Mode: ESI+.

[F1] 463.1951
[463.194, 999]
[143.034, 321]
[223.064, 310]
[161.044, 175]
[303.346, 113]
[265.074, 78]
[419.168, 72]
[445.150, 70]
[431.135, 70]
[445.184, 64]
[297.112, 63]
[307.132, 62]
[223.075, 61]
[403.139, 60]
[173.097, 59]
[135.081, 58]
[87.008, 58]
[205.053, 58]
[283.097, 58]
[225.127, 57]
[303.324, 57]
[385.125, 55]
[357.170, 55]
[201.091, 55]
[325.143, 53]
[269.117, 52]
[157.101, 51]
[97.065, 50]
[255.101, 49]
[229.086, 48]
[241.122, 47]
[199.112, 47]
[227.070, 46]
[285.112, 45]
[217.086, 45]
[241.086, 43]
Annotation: By mass alone: 157.101 C12H13+, 135.081 C9H11O+, 97.065 C6H9O+, 87.008 C3H3O3+. Formula: undetermined. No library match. RT = 8.5 min

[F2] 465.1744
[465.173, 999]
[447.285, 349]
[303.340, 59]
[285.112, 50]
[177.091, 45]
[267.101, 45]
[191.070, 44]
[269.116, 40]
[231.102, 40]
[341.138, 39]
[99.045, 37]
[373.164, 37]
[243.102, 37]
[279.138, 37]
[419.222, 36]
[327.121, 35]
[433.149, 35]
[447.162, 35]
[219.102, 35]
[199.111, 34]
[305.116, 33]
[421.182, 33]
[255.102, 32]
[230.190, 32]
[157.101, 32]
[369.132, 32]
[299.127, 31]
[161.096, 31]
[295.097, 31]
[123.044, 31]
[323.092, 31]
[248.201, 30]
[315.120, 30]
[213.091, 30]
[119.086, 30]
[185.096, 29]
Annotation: Mass differences fit CH4O to 433.149, C6H12O6 to 285.112. By mass alone: 157.101 C12H13+, 119.086 C9H11+, 99.045 C5H7O2+. Formula: undetermined. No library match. RT = 8.4 min

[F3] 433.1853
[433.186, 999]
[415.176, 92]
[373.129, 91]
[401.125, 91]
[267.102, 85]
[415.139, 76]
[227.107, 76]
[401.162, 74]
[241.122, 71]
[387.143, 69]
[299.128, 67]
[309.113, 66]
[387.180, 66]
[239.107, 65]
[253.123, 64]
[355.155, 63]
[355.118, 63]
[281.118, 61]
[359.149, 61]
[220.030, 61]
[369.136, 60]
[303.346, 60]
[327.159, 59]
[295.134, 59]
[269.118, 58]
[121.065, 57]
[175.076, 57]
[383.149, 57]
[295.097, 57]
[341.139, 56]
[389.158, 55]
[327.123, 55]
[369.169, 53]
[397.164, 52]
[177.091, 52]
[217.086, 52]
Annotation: Likely formula C23H28O8 ([M+H]+, ion C23H29O8+). Estimated probability 0.85. RT = 8.3 min.
Annotated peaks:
  m/z 433.186 C23H29O8+ (precursor)
  m/z 415.176 C23H27O7+
  m/z 401.162 C22H25O7+
  m/z 397.164 C23H25O6+
  m/z 387.180 C22H27O6+
  m/z 383.149 C22H23O6+
  m/z 373.129 C20H21O7+
  m/z 369.136 C21H21O6+
  m/z 359.149 C20H23O6+
  m/z 355.155 C21H23O5+
  m/z 355.118 C20H19O6+
  m/z 341.139 C20H21O5+
  m/z 327.159 C20H23O4+
  m/z 327.123 C19H19O5+
  m/z 299.128 C18H19O4+
  m/z 295.134 C19H19O3+
  m/z 281.118 C18H17O3+
  m/z 269.118 C17H17O3+
  m/z 267.102 C17H15O3+
  m/z 253.123 C17H17O2+
  m/z 241.122 C16H17O2+
  m/z 239.107 C16H15O2+
  m/z 227.107 C15H15O2+
  m/z 217.086 C13H13O3+
  m/z 177.091 C11H13O2+
  m/z 175.076 C11H11O2+
  m/z 121.065 C8H9O+

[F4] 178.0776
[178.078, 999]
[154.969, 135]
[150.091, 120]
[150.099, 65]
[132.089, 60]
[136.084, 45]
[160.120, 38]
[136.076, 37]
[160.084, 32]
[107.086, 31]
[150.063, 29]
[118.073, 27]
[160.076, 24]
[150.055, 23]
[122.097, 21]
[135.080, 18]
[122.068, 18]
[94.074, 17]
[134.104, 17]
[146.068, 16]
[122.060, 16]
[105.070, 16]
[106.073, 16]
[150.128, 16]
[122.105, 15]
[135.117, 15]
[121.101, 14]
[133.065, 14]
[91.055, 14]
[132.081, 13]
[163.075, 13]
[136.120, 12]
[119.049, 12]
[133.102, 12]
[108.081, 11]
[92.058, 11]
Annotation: Formula: undetermined. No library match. RT = 8.1 min

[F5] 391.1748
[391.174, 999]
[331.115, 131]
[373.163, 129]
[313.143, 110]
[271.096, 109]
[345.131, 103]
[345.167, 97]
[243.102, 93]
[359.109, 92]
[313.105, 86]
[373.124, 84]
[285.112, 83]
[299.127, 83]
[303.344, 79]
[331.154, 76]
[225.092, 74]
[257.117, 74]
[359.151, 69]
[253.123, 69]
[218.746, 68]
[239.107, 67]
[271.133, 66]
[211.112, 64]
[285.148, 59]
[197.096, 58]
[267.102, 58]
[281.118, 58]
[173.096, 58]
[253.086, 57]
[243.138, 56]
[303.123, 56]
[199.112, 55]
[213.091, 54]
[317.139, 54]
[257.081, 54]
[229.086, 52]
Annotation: Likely formula C21H26O7 ([M+H]+, ion C21H27O7+). Estimated probability 0.87. RT = 8.3 min.
Annotated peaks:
  m/z 391.174 C21H27O7+ (precursor)
  m/z 359.151 C20H23O6+
  m/z 331.154 C19H23O5+
  m/z 317.139 C18H21O5+
  m/z 303.123 C17H19O5+
  m/z 281.118 C18H17O3+
  m/z 271.133 C17H19O3+
  m/z 257.117 C16H17O3+
  m/z 257.081 C15H13O4+
  m/z 253.123 C17H17O2+
  m/z 243.138 C16H19O2+
  m/z 243.102 C15H15O3+
  m/z 239.107 C16H15O2+
  m/z 229.086 C14H13O3+
  m/z 225.092 C15H13O2+
  m/z 213.091 C14H13O2+
  m/z 211.112 C15H15O+
  m/z 199.112 C14H15O+
  m/z 197.096 C14H13O+
  m/z 173.096 C12H13O+

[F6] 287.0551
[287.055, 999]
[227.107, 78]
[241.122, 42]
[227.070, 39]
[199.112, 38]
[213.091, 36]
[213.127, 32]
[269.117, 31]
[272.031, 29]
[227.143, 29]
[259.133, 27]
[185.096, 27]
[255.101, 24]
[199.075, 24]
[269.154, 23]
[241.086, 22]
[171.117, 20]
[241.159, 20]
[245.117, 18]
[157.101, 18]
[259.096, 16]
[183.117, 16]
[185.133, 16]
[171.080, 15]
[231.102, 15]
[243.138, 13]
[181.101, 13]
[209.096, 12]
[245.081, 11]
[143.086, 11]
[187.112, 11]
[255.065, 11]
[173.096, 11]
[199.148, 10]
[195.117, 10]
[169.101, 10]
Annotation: Formula: undetermined. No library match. RT = 8.4 min

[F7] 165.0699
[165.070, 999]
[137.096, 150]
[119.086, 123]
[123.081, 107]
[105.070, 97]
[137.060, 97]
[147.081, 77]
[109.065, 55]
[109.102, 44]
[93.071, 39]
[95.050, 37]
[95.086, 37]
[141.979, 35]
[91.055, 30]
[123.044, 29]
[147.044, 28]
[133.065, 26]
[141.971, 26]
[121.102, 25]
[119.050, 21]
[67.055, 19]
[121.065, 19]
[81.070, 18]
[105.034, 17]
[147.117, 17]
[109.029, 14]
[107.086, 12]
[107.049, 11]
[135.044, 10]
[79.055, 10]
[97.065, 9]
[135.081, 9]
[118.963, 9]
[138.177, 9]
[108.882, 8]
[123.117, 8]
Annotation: By mass alone: 91.055 C7H7+. Formula: undetermined. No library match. RT = 8.2 min

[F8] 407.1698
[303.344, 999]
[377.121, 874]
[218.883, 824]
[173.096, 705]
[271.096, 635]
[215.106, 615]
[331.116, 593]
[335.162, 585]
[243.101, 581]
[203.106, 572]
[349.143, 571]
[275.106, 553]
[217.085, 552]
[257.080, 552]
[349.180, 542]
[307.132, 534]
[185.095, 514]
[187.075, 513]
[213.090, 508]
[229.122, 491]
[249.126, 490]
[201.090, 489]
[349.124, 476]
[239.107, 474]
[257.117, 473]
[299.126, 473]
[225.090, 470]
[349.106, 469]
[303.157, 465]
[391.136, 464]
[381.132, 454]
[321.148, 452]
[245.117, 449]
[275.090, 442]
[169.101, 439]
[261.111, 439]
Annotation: Ion formula probably C21H27O8+. This scan alone may not settle the call. RT = 8.5 min

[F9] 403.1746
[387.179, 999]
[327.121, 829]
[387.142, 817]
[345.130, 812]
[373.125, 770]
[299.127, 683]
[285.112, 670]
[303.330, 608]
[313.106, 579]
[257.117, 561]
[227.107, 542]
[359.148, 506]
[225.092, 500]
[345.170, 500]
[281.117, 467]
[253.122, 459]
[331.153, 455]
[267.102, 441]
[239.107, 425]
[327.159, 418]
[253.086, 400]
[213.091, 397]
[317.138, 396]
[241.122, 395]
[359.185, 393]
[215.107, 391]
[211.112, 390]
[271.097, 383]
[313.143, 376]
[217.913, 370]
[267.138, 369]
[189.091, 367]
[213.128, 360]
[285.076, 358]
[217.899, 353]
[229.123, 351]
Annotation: Ion formula probably C22H27O7+. RT = 8.5 min

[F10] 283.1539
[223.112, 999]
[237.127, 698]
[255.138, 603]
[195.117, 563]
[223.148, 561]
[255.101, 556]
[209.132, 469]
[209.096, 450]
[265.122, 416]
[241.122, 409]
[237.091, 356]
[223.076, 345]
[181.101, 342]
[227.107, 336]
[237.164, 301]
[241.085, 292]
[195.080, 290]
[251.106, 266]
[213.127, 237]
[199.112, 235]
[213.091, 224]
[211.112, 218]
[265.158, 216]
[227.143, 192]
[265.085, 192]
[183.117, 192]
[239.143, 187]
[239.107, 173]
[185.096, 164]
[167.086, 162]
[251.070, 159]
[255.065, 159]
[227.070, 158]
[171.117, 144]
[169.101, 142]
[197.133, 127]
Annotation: Formula: undetermined. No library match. RT = 8.4 min

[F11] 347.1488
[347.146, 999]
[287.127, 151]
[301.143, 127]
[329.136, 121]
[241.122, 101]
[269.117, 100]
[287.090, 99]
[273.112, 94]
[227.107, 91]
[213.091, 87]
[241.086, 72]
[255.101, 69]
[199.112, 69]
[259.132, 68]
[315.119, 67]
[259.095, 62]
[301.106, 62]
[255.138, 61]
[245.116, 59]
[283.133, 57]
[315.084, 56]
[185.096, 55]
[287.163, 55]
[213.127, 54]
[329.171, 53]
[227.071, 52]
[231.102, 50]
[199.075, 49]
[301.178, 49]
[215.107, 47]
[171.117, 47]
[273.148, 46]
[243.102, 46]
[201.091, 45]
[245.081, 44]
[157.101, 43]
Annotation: Mass differences fit CH2O2 + H2O to 283.133, C5H8O4 to 215.107, C6H10O5 to 185.096, C6H8O6 to 171.117. By mass alone: 171.117 C13H15+, 157.101 C12H13+. Formula: undetermined. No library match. RT = 8.3 min

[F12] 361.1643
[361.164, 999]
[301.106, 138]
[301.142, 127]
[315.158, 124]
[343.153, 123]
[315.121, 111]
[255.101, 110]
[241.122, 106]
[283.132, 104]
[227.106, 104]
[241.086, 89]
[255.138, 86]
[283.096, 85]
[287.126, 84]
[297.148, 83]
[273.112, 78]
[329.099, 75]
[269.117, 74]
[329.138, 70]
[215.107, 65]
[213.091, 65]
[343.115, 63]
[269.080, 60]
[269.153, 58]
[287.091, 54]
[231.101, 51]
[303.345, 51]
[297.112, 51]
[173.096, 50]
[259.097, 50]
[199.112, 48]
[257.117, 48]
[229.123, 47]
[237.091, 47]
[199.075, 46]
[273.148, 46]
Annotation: Likely formula C20H24O6 ([M+H]+, ion C20H25O6+). RT = 8.3 min

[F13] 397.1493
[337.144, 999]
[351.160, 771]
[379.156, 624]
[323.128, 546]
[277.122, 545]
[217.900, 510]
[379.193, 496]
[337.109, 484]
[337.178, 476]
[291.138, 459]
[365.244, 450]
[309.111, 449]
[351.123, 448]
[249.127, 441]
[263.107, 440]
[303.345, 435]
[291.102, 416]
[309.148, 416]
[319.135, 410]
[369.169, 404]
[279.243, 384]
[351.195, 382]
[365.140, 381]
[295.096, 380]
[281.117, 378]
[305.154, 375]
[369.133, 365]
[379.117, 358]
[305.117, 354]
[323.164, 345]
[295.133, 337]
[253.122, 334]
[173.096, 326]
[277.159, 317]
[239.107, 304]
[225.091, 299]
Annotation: Ion formula probably C19H25O9+. This spectrum alone may not be enough to confirm it. Much of the strong signal is not assigned to this ion. RT = 8.2 min

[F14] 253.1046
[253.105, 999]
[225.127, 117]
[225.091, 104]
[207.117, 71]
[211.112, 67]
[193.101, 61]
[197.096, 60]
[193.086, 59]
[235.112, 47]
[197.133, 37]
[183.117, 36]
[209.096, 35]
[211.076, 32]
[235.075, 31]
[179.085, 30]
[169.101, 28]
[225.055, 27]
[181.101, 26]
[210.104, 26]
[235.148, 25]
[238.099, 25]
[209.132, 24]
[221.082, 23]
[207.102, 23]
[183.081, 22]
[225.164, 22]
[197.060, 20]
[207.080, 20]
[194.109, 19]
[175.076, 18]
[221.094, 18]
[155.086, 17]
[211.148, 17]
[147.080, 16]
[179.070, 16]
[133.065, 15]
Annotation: Probably not a sample metabolite as such: calcium adduct ion, CaC11H21N2S+. Estimated probability 0.59. RT = 8.1 min

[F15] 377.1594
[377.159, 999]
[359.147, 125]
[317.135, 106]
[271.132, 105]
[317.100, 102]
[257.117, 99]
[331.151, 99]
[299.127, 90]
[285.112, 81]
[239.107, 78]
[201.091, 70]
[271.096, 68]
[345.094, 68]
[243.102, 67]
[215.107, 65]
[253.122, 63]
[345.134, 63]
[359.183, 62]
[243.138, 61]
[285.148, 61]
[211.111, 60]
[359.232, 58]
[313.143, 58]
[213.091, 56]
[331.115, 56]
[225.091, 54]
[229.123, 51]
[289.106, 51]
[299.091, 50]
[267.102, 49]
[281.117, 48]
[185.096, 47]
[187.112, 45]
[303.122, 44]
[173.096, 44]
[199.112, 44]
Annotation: Ion formula C20H25O7+; adduct and structure open. This scan alone may not settle the call. RT = 8.1 min

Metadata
Listed for the study as a whole: Synechococcus, environmental samples
Instrument: Orbitrap QExactive HF
Preparation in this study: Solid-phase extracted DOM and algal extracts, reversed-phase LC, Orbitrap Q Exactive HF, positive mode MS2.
Material: mixture of algal extract and marine DOM
Study: DOM Interlab-LCMS 2021 - lab15
